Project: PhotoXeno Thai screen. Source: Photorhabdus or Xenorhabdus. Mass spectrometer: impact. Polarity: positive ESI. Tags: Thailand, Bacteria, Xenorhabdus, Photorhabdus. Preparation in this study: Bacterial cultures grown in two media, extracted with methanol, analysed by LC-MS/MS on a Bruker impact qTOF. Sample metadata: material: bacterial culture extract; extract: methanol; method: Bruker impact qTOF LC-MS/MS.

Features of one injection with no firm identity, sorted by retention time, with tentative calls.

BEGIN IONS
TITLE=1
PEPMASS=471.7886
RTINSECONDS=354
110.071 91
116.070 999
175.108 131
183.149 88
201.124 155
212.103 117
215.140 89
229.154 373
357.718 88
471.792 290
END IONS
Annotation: Small ions: 116.070 C5H10NO2+.

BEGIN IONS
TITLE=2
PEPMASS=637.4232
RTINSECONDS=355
169.133 311 C9H17N2O+
185.165 124 C10H21N2O+
197.129 237 C10H17N2O2+
211.143 89 C11H19N2O2+
213.159 228 C11H21N2O2+
229.155 999
230.158 116
310.212 308
409.281 207 C21H37N4O4+
425.276 162 C21H37N4O5+
END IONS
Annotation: C32H57N6O7+; most likely C32H56N6O7 as [M+H]+. No structure assigned. Estimated probability 0.84.

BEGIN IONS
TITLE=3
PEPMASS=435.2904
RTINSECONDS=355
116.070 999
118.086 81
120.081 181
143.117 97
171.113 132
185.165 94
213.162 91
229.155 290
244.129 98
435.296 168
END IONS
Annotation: Small ions: 118.086 C5H12NO2+, 116.070 C5H10NO2+.

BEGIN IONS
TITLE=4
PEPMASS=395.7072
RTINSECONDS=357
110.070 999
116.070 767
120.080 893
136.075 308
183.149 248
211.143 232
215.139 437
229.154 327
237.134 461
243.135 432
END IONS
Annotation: Small ions: 116.070 C5H10NO2+.

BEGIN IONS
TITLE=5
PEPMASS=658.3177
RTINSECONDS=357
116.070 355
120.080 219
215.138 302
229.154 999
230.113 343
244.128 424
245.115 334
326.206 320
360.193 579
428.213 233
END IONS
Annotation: Small ions: 116.070 C5H10NO2+.

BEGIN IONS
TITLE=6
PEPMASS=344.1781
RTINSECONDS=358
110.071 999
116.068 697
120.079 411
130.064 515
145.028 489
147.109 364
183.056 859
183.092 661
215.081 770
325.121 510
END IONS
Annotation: Small ions: 116.068 C5H10NO2+.

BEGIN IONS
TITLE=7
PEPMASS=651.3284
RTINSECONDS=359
167.081 87 C8H11N2O2+
184.107 92 C8H14N3O2+
195.076 58 C9H11N2O3+
212.103 425 C9H14N3O3+
229.155 999
230.158 120
309.145 117
326.208 57
440.250 393
441.254 91
END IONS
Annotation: C30H47N6O10+; most likely C30H46N6O10 as [M+H]+. No structure assigned. A better scan would help confirm this. Estimated probability 0.87.

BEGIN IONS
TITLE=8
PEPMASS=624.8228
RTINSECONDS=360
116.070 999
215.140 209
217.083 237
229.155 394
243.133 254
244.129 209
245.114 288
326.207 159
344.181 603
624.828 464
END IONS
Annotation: Small ions: 116.070 C5H10NO2+.

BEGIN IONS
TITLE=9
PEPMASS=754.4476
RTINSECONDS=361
197.128 250 C10H17N2O2+
215.139 217
217.134 177 C13H17N2O+
229.155 677
244.130 164
263.139 206
296.197 177
360.191 654
361.194 141
754.458 999
END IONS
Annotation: C39H60N7O8+; most likely C39H59N7O8 as [M+H]+. No structure assigned. Class: Polypeptides. A better scan would help confirm this. Estimated probability 0.83.
Chance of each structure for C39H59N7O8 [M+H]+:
- CC(C)C(N)C(=O)N1CCCC1C(=O)NC(C(=O)NC(C(=O)N1CCCC1C(=O)N1CCCC1C(=O)NC(Cc1ccccc1)C(=O)O)C(C)C)C(C)C (in silico) 0.10
- something else 0.90

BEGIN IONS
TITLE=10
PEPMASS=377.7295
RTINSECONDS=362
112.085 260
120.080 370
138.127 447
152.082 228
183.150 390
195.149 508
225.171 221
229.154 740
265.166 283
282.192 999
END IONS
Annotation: No confident match or formula.

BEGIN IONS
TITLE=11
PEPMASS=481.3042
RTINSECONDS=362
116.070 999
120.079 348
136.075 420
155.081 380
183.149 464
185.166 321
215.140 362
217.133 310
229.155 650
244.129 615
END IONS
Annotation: Formula candidates: C29H41N2O4+ (95% of fragment height). Small ions: 116.070 C5H10NO2+.

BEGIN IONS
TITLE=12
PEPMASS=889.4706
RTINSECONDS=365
217.133 132 C13H17N2O+
229.154 364
245.128 124
263.139 115
286.176 158
383.228 999
384.232 207
627.349 316
628.352 115
889.474 279 precursor
END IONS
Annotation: [M+H]+ of C46H64N8O10; a weak lead is CCC(C)C(NC(=O)C1CCCN1C(=O)CNC(=O)C1CCCN1C(=O)C(Cc1ccccc1)NC(=O)C1CCCN1C(=O)C(Cc1ccc(O)cc1)NC(=O)C(N)C(C)C)C(=O)O or something close to it. Class: Carboxylic acids and derivatives. Estimated probability 0.51.
Chance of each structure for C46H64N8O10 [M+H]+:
- CCC(C)C(NC(=O)C1CCCN1C(=O)CNC(=O)C1CCCN1C(=O)C(Cc1ccccc1)NC(=O)C1CCCN1C(=O)C(Cc1ccc(O)cc1)NC(=O)C(N)C(C)C)C(=O)O 0.38
- something else 0.62

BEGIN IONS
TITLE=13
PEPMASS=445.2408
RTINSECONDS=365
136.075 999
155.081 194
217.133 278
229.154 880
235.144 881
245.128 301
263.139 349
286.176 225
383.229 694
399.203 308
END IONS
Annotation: Formula candidates: C23H33N4O5+ (97% of fragment height). Neutral losses: C2H6O to 399.203.

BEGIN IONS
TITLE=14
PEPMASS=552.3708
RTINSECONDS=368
116.070 376 C5H10NO2+
183.149 538
211.144 495 C11H19N2O2+
229.155 999
230.158 139
244.129 205
322.176 300 C16H24N3O4+
324.228 107 C17H30N3O3+
326.206 137 C16H28N3O4+
552.374 204 precursor
END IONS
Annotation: C28H50N5O6+; most likely C28H49N5O6 as [M+H]+. No structure assigned. Estimated probability 0.90.
Chance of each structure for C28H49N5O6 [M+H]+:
- CCC(C)C(N)C(=O)N1CCCC1C(=O)NC(C(=O)N1CCCC1C(=O)NC(C(=O)O)C(C)CC)C(C)CC (in silico) 0.10
- CC(C)CC(N)C(=O)N1CCCC1C(=O)NC(CC(C)C)C(=O)N1CCCC1C(=O)NC(CC(C)C)C(=O)O 0.04
- something else 0.86

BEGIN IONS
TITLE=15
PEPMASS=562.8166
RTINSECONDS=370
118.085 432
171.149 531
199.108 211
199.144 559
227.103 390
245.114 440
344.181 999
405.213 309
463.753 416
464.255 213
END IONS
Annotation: Small ions: 118.085 C5H12NO2+.

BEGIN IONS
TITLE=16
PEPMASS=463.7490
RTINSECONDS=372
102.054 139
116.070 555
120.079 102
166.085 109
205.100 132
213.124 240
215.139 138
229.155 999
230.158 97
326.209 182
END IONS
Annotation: Small ions: 116.070 C5H10NO2+, 102.054 C4H8NO2+.

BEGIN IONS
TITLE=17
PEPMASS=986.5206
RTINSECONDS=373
217.134 234 C13H17N2O+
245.129 171
263.139 163
337.223 464
365.219 675
383.228 283
480.281 999
481.284 244
724.401 222
986.524 414 precursor
END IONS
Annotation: [M+H]+ of C51H71N9O11; a weak lead is CCC(C)C(NC(=O)C1CCCN1C(=O)CNC(=O)C1CCCN1C(=O)C(Cc1ccccc1)NC(=O)C1CCCN1C(=O)C(Cc1ccc(O)cc1)NC(=O)C(N)C(C)C)C(=O)N1CCCC1C(=O)O or something close to it. Class: Carboxylic acids and derivatives. Estimated probability 0.52.
Chance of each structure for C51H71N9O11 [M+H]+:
- CCC(C)C(NC(=O)C1CCCN1C(=O)CNC(=O)C1CCCN1C(=O)C(Cc1ccccc1)NC(=O)C1CCCN1C(=O)C(Cc1ccc(O)cc1)NC(=O)C(N)C(C)C)C(=O)N1CCCC1C(=O)O 0.52
- CC(C)CC(NC(=O)C1CCCN1C(=O)CNC(=O)C1CCCN1C(=O)C(Cc1ccccc1)NC(=O)C1CCCN1C(=O)C(Cc1ccc(O)cc1)NC(=O)C(N)C(C)C)C(=O)N1CCCC1C(=O)O (in silico) 0.03
- something else 0.45

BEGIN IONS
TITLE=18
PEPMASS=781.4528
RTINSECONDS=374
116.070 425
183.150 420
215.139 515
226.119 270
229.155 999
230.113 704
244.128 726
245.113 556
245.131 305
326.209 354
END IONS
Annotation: Small ions: 116.070 C5H10NO2+.

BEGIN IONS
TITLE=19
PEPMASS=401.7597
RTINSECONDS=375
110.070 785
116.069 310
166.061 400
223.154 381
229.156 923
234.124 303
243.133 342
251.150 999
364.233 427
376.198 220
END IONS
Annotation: Small ions: 116.069 C5H10NO2+.

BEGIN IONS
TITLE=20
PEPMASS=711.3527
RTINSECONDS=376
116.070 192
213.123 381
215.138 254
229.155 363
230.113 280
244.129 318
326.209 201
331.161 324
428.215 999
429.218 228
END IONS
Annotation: Small ions: 116.070 C5H10NO2+.

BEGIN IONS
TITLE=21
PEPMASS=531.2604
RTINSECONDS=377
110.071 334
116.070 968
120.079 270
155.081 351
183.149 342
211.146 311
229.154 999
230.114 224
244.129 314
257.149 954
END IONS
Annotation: Small ions: 116.070 C5H10NO2+.

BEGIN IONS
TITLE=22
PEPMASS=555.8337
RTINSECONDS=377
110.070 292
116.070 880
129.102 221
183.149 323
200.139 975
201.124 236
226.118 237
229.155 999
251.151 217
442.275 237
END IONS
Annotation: Small ions: 116.070 C5H10NO2+.

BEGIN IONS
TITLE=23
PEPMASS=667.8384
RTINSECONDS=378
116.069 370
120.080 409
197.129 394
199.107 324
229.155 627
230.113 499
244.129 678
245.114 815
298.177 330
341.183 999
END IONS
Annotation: Small ions: 116.069 C5H10NO2+.

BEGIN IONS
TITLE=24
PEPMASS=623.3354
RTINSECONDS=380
116.069 121 C5H10NO2+
169.133 266 C9H17N2O+
183.149 114
197.129 295 C10H17N2O2+
212.103 253 C9H14N3O3+
229.155 999
230.158 115
281.149 183
296.196 128
309.144 147
END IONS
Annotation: C29H47N6O9+; most likely C29H46N6O9 as [M+H]+. No structure assigned. A better scan would help confirm this. Estimated probability 0.87.

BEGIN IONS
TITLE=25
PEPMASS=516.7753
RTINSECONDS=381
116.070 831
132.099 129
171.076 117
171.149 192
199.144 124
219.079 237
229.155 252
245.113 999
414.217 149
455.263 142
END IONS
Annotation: Small ions: 116.070 C5H10NO2+.

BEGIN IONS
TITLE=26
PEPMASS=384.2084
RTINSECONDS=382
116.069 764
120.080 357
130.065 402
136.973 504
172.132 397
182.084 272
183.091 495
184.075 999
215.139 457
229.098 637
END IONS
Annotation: Small ions: 116.069 C5H10NO2+.

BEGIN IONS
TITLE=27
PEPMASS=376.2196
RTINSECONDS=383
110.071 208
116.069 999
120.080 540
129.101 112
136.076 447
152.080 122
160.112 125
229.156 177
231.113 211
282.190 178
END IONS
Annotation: Formula candidates: C20H30N3O4+ (100% of fragment height). Small ions: 116.069 C5H10NO2+.

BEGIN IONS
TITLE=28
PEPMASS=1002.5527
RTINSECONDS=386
213.159 100 C11H21N2O2+
217.133 106 C13H17N2O+
229.155 313
245.128 101
286.176 152
383.229 999
384.232 197
627.350 387
628.352 121
1002.556 229 precursor
END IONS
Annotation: C52H76N9O11+; most likely C52H75N9O11 as [M+H]+. No structure assigned. Estimated probability 0.88.

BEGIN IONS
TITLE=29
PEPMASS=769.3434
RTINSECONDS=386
116.070 201 C5H10NO2+
183.150 190
211.143 221
226.119 199
229.155 353
230.113 187
244.127 235
245.115 141
326.207 147
769.350 999 precursor
END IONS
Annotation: C39H50N6NaO9+; most likely C39H50N6O9 as [M+Na]+. No structure assigned. Another ion of the same compound would help confirm this. Estimated probability 0.83.

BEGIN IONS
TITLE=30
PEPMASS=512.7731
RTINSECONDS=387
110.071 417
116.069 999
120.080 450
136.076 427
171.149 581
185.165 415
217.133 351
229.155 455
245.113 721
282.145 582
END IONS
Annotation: Small ions: 116.069 C5H10NO2+.

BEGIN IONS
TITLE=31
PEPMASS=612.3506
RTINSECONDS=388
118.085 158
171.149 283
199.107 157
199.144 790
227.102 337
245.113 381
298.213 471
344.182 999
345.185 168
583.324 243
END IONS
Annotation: Small ions: 118.085 C5H12NO2+.

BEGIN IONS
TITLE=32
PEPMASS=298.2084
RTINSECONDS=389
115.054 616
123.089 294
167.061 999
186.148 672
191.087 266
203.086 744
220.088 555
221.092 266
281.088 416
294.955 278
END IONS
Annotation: Unassigned.

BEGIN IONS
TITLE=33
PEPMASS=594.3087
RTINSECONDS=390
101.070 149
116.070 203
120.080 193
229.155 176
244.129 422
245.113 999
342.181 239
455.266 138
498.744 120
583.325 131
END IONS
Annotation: Small ions: 116.070 C5H10NO2+, 101.070 C4H9N2O+.

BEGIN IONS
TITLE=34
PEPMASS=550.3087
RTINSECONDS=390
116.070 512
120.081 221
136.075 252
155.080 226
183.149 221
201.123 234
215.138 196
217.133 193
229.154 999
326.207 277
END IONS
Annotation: Small ions: 116.070 C5H10NO2+.
